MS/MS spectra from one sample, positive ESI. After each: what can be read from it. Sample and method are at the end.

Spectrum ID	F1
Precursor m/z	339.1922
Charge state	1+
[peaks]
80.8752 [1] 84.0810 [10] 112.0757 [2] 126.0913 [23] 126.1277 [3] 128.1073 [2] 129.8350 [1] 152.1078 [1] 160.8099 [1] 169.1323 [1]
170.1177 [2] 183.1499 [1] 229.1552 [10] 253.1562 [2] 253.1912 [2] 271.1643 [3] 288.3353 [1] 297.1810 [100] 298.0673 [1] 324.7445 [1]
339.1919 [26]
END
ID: Tentative composition C17H27N2O5+. This ion alone may not settle the call. Eluted at 110 s.
Assigned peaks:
  84.0810 = C5H10N+
  126.0913 = C7H12NO+
  229.1552 = C11H21N2O3+
  297.1810 = C15H25N2O4+ (loss of C2H2O)
  339.1919 = C17H27N2O5+ precursor

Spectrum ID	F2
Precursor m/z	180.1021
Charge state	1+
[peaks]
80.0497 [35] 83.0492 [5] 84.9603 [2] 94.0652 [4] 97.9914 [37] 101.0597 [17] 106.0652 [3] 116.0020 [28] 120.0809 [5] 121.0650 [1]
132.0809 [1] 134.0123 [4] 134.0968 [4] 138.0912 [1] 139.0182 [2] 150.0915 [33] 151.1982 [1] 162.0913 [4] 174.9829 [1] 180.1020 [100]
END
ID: The ion is C10H14NO2+. Eluted at 131 s.
Assigned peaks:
  80.0497 = C5H6N+
  83.0492 = C5H7O+ (loss of C5H7NO)
  94.0652 = C6H8N+ (loss of C4H6O2)
  101.0597 = C5H9O2+ (loss of C5H5N)
  106.0652 = C7H8N+ (loss of C3H6O2)
  120.0809 = C8H10N+ (loss of C2H4O2)
  134.0968 = C9H12N+ (loss of CH2O2)
  150.0915 = C9H12NO+ (loss of CH2O)
  162.0913 = C10H12NO+ (loss of H2O)
  180.1020 = C10H14NO2+ precursor

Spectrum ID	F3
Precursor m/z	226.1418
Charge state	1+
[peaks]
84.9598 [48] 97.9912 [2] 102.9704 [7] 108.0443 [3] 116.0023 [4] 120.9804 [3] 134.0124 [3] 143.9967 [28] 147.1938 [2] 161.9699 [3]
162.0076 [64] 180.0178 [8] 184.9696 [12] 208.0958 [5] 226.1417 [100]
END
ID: The ion is C10H21NNaO3+. This ion alone may not settle the call. Much of the strong signal is not assigned to this ion. Eluted at 115 s.

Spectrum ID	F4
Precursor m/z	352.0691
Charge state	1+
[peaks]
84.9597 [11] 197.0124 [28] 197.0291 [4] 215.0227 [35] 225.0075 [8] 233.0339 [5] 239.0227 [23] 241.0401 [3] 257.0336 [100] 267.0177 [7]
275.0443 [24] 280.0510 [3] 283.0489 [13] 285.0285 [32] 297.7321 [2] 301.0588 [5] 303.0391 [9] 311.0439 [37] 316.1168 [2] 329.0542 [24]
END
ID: Likely metal adduct ion. Eluted at 125 s.

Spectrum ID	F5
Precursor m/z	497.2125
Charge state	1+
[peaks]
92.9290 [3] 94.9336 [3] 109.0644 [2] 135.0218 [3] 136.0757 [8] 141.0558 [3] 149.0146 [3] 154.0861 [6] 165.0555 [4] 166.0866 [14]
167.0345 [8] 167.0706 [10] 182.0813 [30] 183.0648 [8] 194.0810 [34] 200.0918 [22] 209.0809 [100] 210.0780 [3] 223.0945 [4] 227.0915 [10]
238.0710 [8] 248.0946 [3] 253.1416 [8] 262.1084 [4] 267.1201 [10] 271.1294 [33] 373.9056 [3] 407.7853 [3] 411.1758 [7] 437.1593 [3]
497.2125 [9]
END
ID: Ranked ion formulas (unconfirmed): C23H33N2O10+ (score 0.28, explains 93%). Eluted at 131 s.

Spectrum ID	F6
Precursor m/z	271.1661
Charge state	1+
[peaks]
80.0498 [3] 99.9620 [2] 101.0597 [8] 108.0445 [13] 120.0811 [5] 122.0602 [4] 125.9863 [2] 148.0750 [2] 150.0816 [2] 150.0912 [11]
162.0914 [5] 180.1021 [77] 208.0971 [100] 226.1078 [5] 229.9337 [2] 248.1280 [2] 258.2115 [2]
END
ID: Tentative composition C13H23N2O4+. Eluted at 132 s.
Assigned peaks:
  101.0597 = C5H9O2+
  108.0445 = C6H6NO+
  120.0811 = C8H10N+
  122.0602 = C7H8NO+
  150.0912 = C9H12NO+
  162.0914 = C10H12NO+
  180.1021 = C10H14NO2+ (loss of C3H9NO2)
  208.0971 = C11H14NO3+ (loss of C2H9NO)
  226.1078 = C11H16NO4+ (loss of C2H7N)

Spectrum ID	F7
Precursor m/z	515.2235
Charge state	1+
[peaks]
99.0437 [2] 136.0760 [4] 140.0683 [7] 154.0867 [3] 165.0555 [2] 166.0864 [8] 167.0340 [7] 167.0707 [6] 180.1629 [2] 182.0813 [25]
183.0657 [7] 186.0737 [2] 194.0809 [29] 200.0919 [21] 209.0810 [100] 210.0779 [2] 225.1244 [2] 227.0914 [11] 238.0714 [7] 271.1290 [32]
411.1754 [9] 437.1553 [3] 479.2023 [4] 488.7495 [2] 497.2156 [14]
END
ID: Tentative composition C23H35N2O11+. Eluted at 133 s.
Assigned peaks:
  136.0760 = C8H10NO+
  166.0864 = C9H12NO2+
  167.0340 = C8H7O4+
  167.0707 = C9H11O3+
  182.0813 = C9H12NO3+
  183.0657 = C9H11O4+
  194.0809 = C10H12NO3+
  200.0919 = C9H14NO4+
  209.0810 = C11H13O4+
  227.0914 = C11H15O5+
  238.0714 = C11H12NO5+
  271.1290 = C12H19N2O5+
  411.1754 = C19H27N2O8+
  497.2156 = C23H33N2O10+ (loss of H2O)

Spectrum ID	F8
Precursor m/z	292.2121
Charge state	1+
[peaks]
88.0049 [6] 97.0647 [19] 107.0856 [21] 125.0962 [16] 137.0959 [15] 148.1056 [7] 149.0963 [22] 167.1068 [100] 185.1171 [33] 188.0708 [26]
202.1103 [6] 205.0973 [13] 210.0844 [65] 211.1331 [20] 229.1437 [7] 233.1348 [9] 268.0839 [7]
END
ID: Tentative composition C14H30NO5+. Much of the strong signal is not assigned to this ion. Eluted at 101 s.

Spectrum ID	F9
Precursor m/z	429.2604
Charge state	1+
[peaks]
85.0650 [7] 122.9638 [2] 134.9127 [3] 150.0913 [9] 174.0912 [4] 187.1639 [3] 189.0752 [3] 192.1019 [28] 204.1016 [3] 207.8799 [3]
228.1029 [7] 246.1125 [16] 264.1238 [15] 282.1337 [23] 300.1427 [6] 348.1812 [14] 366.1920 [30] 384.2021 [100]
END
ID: Neutral losses: C2H7N to 384.2021. Small ions: 85.0650 C5H9O+. Eluted at 134 s.

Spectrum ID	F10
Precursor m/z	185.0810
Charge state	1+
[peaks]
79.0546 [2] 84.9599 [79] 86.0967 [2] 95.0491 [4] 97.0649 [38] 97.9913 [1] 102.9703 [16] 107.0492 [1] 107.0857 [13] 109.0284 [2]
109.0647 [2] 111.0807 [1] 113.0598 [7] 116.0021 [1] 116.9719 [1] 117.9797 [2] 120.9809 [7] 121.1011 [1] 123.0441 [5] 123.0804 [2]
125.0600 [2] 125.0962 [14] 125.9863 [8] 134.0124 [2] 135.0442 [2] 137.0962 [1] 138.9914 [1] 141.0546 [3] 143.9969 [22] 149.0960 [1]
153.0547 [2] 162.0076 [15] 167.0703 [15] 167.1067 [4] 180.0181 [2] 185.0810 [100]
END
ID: Tentative composition C9H13O4+. Eluted at 103 s.

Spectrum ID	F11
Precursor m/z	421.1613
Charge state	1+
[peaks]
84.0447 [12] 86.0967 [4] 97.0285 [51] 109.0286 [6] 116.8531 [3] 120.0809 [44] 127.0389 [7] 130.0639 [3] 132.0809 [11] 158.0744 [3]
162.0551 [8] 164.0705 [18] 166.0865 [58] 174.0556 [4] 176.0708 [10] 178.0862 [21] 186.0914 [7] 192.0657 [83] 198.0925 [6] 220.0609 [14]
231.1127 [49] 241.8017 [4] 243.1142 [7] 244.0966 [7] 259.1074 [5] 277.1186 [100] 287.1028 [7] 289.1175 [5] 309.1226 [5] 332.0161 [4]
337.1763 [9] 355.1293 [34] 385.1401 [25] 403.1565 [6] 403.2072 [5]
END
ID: Tentative composition C20H25N2O8+. Eluted at 109 s.
Assigned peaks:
  84.0447 = C4H6NO+
  97.0285 = C5H5O2+
  109.0286 = C6H5O2+
  120.0809 = C8H10N+
  127.0389 = C6H7O3+
  132.0809 = C9H10N+
  162.0551 = C9H8NO2+
  164.0705 = C9H10NO2+
  166.0865 = C9H12NO2+
  176.0708 = C10H10NO2+
  178.0862 = C10H12NO2+
  186.0914 = C12H12NO+
  192.0657 = C10H10NO3+
  198.0925 = C13H12NO+
  220.0609 = C11H10NO4+
  231.1127 = C13H15N2O2+
  243.1142 = C14H15N2O2+
  244.0966 = C14H14NO3+
  259.1074 = C14H15N2O3+
  277.1186 = C14H17N2O4+
  287.1028 = C15H15N2O4+
  289.1175 = C15H17N2O4+
  309.1226 = C18H17N2O3+
  337.1763 = C17H25N2O5+ (loss of C3O3)
  355.1293 = C19H19N2O5+ (loss of CH6O3)
  385.1401 = C20H21N2O6+ (loss of 2 H2O)

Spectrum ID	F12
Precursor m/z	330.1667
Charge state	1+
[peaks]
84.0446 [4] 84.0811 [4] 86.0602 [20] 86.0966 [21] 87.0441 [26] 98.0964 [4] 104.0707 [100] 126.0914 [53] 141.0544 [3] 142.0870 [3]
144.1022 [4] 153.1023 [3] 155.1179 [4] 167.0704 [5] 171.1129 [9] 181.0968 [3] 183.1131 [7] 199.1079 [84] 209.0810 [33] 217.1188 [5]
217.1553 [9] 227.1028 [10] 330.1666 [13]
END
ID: Ranked ion formulas (unconfirmed): C14H24N3O6+ (score 0.58, explains 100%). Top candidate: [M+H]+ of C14H23N3O6. If C14H24N3O6+: fragment formulas: 227.1028 C10H15N2O4+, 217.1553 C10H21N2O3+, 217.1188 C9H17N2O4+, 209.0810 C11H13O4+, 199.1079 C9H15N2O3+, 183.1131 C9H15N2O2+, 171.1129 C8H15N2O2+, 167.0704 C9H11O3+, 155.1179 C8H15N2O+, 126.0914 C7H12NO+, 104.0707 C4H10NO2+, 87.0441 C4H7O2+, 86.0966 C5H12N+, 86.0602 C4H8NO+, 84.0811 C5H10N+. Eluted at 112 s.

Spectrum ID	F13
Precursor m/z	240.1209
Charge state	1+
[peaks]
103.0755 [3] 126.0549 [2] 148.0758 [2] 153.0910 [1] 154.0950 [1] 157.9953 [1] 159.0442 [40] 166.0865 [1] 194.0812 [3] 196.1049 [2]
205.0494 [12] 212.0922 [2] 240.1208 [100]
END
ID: Tentative composition C10H19NNaO4+. This ion alone may not settle the call. Eluted at 119 s.

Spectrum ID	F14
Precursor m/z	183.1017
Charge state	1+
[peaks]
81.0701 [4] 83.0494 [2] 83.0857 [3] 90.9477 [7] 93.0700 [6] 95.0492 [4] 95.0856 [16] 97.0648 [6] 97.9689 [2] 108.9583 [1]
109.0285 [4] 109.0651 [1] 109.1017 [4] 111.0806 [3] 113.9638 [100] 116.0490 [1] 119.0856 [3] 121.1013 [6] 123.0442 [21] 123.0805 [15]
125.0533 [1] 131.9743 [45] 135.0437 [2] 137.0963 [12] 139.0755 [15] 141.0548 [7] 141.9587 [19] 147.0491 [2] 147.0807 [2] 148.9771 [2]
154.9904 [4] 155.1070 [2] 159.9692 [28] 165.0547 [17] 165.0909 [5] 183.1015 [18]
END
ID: Tentative composition C10H15O3+. Much of the strong signal is not assigned to this ion. Eluted at 132 s.

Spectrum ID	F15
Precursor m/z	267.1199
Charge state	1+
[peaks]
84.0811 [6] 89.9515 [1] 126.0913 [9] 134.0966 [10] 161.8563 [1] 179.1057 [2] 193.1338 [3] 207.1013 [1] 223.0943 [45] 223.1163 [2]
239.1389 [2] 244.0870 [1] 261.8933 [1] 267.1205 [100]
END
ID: Small ions: 134.0966 C9H12N+. Eluted at 129 s.

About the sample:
Sample origin: Bacillus subtilis
Mass spectrometer: Q Exactive
Study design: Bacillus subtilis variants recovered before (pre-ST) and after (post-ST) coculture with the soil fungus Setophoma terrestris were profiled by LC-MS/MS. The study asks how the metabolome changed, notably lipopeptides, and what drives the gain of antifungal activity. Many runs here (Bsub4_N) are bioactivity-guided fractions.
Project: Bacillus-Fungus interaction IV
Repository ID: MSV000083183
